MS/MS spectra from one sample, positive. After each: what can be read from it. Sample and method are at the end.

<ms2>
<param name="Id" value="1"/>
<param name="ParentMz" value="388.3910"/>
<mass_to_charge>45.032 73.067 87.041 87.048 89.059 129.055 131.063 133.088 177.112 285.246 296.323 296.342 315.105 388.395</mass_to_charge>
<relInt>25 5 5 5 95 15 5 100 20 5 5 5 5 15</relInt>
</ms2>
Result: Best ion formula, uncertain: C27H50N+. Some main peaks are unassigned, so the spectrum may be mixed. The spectrum may be mixed. Elutes at 107 s.

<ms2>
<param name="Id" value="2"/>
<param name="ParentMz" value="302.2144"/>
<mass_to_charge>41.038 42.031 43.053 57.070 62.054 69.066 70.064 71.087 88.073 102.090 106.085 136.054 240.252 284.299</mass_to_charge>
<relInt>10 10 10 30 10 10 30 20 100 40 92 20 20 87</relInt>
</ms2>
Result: Fragments with one fitting formula: 106.085 C4H12NO2+, 71.087 C5H11+, 70.064 C4H8N+, 57.070 C4H9+, 43.053 C3H7+, 41.038 C3H5+. Possible markers: 70.064 (proline immonium). Elutes at 105 s.

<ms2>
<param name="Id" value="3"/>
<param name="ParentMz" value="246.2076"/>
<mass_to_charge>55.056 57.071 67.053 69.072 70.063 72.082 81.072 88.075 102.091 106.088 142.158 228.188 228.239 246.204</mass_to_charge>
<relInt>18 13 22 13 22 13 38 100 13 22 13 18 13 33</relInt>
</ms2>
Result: Best ion formula, uncertain: C13H28NO3+. A better scan would help confirm this. The spectrum may be mixed. Elutes at 110 s.
Annotated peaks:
- 57.071 C4H9+
- 67.053 C5H7+
- 72.082 C4H10N+
- 88.075 C4H10NO+
- 102.091 C5H12NO+
- 142.158 C9H20N+
- 246.204 precursor

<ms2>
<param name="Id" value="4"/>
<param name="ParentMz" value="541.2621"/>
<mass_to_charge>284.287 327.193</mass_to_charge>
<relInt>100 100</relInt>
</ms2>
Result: The ion is C22H46KO12+. Likely class: Organooxygen compounds. Another ion of the same compound would help confirm this. The spectrum may be mixed. Elutes at 113 s.
Annotated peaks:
- 327.193 C16H32KO4+

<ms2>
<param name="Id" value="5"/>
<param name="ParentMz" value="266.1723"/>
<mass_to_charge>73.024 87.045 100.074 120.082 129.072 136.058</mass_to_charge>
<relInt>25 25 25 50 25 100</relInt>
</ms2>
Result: The ion is C13H25NNaO3+. Another ion of the same compound would help confirm this. Some main peaks are unassigned, so the spectrum may be mixed. Elutes at 113 s.

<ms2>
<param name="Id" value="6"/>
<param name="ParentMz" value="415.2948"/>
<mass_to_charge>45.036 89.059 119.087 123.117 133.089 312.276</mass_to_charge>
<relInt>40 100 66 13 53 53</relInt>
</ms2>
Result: Fragments with one fitting formula: 123.117 C9H15+, 89.059 C4H9O2+. Possible markers: 89.059 (polyethylene glycol unit). The spectrum may be mixed. Elutes at 111 s.

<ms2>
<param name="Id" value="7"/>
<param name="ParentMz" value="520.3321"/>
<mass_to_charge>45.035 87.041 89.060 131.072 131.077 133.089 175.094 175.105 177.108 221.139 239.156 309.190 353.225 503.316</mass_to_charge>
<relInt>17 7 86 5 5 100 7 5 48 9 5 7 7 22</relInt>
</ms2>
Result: Best ion formula, uncertain: C22H50NO12+. Another ion of the same compound would help confirm this. Elutes at 114 s.
Annotated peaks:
- 89.060 C4H9O2+
- 221.139 C10H21O5+

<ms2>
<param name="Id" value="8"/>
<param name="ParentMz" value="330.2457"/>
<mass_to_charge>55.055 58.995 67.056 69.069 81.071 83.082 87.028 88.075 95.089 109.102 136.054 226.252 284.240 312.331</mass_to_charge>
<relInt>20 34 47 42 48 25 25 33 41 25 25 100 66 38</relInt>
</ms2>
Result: Mass differences fit CH2O2 to 284.240. Fragments with one fitting formula: 109.102 C8H13+, 88.075 C4H10NO+, 81.071 C6H9+, 69.069 C5H9+, 55.055 C4H7+. Ranked ion formulas (unconfirmed): C18H36NO2S+ (55% of fragment height). Elutes at 105 s.

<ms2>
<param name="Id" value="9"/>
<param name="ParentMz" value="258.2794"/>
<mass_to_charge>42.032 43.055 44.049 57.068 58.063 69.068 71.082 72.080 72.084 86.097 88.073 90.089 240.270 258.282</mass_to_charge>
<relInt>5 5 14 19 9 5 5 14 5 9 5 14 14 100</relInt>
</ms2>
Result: Mass differences fit H2O to 240.270. Ranked ion formulas (unconfirmed): C16H36NO+ (56% of fragment height). Top candidate: [M+H]+ of C16H35NO. If C16H36NO+: main product ions: 240.270 C16H34N+, 86.097 C5H12N+, 72.080 C4H10N+, 69.068 C5H9+, 57.068 C4H9+, 44.049 C2H6N+, 43.055 C3H7+, 42.032 C2H4N+. Elutes at 109 s.

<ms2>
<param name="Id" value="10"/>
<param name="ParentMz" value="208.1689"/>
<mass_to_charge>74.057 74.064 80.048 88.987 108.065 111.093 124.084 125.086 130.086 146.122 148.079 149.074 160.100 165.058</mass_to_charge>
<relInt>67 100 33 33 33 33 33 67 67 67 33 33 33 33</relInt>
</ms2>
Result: Best ion formula, uncertain: C13H22NO+. Another ion of the same compound would help confirm this. Some main peaks are unassigned, so the spectrum may be mixed. Elutes at 113 s.

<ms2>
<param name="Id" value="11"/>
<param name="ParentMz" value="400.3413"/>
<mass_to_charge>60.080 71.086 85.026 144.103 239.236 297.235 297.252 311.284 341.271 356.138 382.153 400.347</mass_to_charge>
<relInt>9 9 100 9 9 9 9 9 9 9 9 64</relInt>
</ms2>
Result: Fragments with one fitting formula: 71.086 C5H11+, 60.080 C3H10N+. Elutes at 113 s.

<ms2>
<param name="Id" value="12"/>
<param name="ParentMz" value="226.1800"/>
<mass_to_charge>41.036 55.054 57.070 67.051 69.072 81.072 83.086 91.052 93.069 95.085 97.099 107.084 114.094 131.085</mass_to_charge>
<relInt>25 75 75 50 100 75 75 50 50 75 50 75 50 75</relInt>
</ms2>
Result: Best ion formula, uncertain: C13H24NO2+. Elutes at 113 s.
Annotated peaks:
- 55.054 C4H7+
- 57.070 C4H9+
- 83.086 C6H11+
- 93.069 C7H9+
- 95.085 C7H11+
- 107.084 C8H11+
- 131.085 C10H11+

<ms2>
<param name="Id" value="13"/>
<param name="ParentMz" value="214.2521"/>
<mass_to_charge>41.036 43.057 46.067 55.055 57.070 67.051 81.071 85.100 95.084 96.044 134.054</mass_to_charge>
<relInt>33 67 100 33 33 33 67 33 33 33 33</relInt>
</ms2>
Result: The ion is C14H32N+. A better scan would help confirm this. Elutes at 107 s.

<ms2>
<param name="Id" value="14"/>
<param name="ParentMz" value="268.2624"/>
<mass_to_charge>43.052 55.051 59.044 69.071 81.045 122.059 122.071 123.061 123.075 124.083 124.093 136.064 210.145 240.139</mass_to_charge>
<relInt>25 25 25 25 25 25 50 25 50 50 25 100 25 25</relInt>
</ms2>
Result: Best ion formula, uncertain: C17H34NO+. Another ion of the same compound would help confirm this. Some main peaks are unassigned, so the spectrum may be mixed. The spectrum may be mixed. Elutes at 113 s.

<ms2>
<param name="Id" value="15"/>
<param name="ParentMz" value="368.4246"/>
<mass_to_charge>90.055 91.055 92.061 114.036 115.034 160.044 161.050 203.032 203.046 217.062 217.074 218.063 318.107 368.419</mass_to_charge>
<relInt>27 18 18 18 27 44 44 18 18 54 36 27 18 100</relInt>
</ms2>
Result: Fragments with one fitting formula: 91.055 C7H7+, 90.055 C3H8NO2+. Possible markers: 91.055 (benzyl or tropylium). The spectrum may be mixed. Elutes at 113 s.

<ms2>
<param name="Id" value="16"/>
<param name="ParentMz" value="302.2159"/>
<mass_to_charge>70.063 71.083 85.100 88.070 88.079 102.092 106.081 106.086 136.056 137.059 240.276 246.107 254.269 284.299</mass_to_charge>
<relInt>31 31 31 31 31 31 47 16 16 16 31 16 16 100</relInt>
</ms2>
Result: Fragments with one fitting formula: 106.086 C4H12NO2+, 102.092 C5H12NO+, 85.100 C6H13+. The spectrum may be mixed. Elutes at 107 s.

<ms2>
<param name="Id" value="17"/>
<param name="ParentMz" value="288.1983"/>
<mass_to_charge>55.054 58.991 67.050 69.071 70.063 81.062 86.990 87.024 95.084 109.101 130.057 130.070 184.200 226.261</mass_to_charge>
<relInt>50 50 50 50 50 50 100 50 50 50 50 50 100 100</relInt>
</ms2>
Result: Best ion formula, uncertain: C15H30NO2S+. Some main peaks are unassigned, so the spectrum may be mixed. The spectrum may be mixed. Elutes at 108 s.

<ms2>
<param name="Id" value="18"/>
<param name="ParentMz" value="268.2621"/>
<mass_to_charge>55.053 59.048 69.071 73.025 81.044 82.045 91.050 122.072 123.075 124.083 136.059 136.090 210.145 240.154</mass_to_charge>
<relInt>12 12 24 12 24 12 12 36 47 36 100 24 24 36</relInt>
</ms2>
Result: Fragments with one fitting formula: 69.071 C5H9+, 59.048 C3H7O+, 55.053 C4H7+. The spectrum may be mixed. Elutes at 105 s.

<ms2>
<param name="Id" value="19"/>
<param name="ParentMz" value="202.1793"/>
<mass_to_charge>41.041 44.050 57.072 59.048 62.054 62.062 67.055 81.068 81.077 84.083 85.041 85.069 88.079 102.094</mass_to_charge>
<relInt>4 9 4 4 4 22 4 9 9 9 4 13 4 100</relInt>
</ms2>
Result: The ion is C11H24NO2+. A better scan would help confirm this. Some main peaks are unassigned, so the spectrum may be mixed. Elutes at 107 s.

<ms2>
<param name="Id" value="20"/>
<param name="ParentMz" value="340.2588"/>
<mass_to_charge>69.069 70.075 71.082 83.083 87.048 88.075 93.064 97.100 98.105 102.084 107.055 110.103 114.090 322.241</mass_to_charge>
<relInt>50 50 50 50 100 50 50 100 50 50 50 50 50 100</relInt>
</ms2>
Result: The ion is C18H34N3O3+. A better scan would help confirm this. The spectrum may be mixed. Elutes at 106 s.

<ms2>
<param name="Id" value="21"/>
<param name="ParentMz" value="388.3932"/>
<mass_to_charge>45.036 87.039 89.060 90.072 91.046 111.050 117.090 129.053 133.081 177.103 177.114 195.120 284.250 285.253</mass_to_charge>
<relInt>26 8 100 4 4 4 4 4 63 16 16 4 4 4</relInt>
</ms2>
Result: Best ion formula, uncertain: C27H50N+. Some main peaks are unassigned, so the spectrum may be mixed. The spectrum may be mixed. Elutes at 107 s.

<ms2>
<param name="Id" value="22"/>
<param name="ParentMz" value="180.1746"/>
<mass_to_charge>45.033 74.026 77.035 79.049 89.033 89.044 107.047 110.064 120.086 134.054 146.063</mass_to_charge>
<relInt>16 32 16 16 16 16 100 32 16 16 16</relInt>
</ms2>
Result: Best ion formula, uncertain: C12H22N+. Some main peaks are unassigned, so the spectrum may be mixed. The spectrum may be mixed. Elutes at 114 s.

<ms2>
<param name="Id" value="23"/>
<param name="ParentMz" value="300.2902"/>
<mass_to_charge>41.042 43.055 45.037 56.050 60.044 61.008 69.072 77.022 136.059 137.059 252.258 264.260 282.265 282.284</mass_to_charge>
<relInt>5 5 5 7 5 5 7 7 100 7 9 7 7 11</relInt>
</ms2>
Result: The ion is C18H38NO2+. A better scan would help confirm this. Some main peaks are unassigned, so the spectrum may be mixed. The spectrum may be mixed. Elutes at 111 s.

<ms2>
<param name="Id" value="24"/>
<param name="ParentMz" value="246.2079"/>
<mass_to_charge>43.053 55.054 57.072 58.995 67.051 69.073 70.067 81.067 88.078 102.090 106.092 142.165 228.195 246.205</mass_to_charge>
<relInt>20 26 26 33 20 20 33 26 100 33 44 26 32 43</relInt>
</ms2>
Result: Best ion formula, uncertain: C13H28NO3+. A better scan would help confirm this. Some main peaks are unassigned, so the spectrum may be mixed. Elutes at 108 s.

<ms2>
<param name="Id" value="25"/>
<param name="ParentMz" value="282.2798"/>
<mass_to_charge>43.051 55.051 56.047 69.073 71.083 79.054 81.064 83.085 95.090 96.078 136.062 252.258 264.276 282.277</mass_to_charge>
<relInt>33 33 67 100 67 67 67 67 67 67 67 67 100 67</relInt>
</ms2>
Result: Best ion formula, uncertain: C18H36NO+. Some main peaks are unassigned, so the spectrum may be mixed. Elutes at 110 s.

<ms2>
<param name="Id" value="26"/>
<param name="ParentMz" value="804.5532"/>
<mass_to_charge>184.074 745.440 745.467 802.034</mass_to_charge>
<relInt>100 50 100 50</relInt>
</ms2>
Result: Likely formula C46H78NO8P ([M+H]+, ion C46H79NO8P+). Elutes at 111 s.

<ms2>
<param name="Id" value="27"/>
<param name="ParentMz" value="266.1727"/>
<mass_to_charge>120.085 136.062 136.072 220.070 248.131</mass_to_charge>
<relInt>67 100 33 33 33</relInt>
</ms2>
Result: The ion is C13H25NNaO3+. Another ion of the same compound would help confirm this. Some main peaks are unassigned, so the spectrum may be mixed. Elutes at 111 s.

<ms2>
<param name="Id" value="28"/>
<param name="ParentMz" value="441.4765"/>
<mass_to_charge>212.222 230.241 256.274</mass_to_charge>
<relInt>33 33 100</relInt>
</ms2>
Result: Likely formula C28H60N2O ([M+H]+, ion C28H61N2O+). A better scan would help confirm this. The spectrum may be mixed. Elutes at 110 s.
Candidates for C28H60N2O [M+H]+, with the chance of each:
- 0.10 CCCCCCCCCCCCNCCN(CCO)CCCCCCCCCCCC (in silico)
- 0.90 something else

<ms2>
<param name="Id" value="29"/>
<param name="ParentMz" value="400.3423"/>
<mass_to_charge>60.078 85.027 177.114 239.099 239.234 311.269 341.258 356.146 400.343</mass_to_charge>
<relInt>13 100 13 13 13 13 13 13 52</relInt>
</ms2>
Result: Ranked ion formulas (unconfirmed): C23H46NO4+ (49% of fragment height). Elutes at 112 s.

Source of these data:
Sample origin: Homo sapiens
Acquired on: ABI Sciex 6600 TripleTOF
Material: Cultured cells
Strain: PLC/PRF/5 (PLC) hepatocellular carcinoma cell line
Genotype: wild type
Run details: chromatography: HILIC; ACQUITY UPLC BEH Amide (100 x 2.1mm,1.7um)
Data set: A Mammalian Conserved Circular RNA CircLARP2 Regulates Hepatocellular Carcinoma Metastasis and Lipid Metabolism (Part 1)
